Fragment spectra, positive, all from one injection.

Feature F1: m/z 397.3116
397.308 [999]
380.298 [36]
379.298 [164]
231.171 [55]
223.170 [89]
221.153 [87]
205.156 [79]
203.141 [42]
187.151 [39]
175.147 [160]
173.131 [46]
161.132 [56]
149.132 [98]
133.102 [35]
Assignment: Best ion formula, uncertain: C27H41O2+. A better scan would help confirm this. Eluted at 8.9 min.

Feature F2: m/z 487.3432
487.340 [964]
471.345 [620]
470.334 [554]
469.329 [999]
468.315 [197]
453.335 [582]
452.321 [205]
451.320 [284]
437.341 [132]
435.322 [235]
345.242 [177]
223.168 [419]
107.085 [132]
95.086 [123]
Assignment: The ion is C30H47O5+. Eluted at 8.9 min.

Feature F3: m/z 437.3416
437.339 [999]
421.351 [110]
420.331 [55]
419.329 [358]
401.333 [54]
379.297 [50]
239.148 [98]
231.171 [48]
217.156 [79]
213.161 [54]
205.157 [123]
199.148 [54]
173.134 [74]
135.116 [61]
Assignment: Best ion formula, uncertain: C30H45O2+. Eluted at 9.0 min.

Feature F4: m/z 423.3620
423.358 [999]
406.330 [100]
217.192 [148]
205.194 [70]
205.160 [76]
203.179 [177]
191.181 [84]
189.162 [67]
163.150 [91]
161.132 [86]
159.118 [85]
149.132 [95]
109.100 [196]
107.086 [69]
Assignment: By mass alone: 107.086 C8H11+. Eluted at 9.0 min.

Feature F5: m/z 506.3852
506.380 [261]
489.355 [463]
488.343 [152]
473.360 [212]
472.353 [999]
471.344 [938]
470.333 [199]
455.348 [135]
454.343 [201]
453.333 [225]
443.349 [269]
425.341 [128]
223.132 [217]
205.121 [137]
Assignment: Best ion formula, uncertain: C30H52NO5+. (p = 0.81). Eluted at 9.0 min.
Peak formulas, by exact mass: 506.380: C30H52NO5+ (precursor) | 489.355: C30H49O5+ (loss of NH3) | 472.353: C30H48O4+• | 471.344: C30H47O4+ (loss of H2O + NH3) | 454.343: C30H46O3+• | 425.341: C29H45O2+ (loss of CH7NO3) | 223.132: C13H19O3+

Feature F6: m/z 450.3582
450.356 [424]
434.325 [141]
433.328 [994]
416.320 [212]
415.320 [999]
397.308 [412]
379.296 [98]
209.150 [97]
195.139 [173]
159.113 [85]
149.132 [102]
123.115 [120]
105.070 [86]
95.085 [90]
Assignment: Best ion formula, uncertain: C27H48NO4+. This ion alone may not settle the call. (p = 0.64). Eluted at 9.0 min.
Peak formulas, by exact mass: 450.356: C27H48NO4+ (precursor) | 434.325: C26H44NO4+ (loss of CH4) | 415.320: C27H43O3+ (loss of H2O + NH3) | 397.308: C27H41O2+ (loss of 2 H2O + NH3) | 195.139: C12H19O2+ | 105.070: C8H9+ | 95.085: C7H11+

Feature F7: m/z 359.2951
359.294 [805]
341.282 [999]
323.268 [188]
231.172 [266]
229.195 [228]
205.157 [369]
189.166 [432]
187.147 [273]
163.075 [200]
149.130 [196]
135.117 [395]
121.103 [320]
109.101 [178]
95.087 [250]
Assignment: The ion is C24H39O2+. A better scan would help confirm this. Eluted at 8.9 min.

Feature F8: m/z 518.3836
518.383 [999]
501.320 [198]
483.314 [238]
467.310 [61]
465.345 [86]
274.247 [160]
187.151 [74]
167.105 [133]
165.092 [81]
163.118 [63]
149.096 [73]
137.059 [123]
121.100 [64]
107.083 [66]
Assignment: Best ion formula, uncertain: C31H52NO5+. Eluted at 9.0 min.

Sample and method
Source given for the study: eudicotyledons
MS platform: Maxis II q-TOF
Preparation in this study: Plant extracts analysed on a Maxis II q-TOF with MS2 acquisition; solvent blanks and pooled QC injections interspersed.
Study: Various plant parts
